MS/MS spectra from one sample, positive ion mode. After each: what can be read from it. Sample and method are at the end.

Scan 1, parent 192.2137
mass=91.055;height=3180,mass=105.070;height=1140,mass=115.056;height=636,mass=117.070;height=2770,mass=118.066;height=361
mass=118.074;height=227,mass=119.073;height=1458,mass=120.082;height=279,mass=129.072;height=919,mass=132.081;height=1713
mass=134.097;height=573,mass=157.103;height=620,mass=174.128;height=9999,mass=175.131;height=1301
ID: No annotation. Retention 3.3 min.

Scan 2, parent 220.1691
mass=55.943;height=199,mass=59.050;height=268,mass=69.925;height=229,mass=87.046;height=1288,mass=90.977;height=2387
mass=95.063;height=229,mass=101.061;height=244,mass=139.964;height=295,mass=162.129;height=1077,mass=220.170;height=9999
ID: Fragments with one fitting formula: 162.129 C11H16N+, 87.046 C4H7O2+, 59.050 C3H7O+. Retention 3.4 min.

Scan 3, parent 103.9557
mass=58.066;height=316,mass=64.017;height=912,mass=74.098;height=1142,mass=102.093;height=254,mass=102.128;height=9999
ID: Unassigned. Retention 3.7 min.

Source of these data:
Organism listed for the study: Law enforcement seizures, Powder
Material: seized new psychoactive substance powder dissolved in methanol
Extract: methanol
Dataset: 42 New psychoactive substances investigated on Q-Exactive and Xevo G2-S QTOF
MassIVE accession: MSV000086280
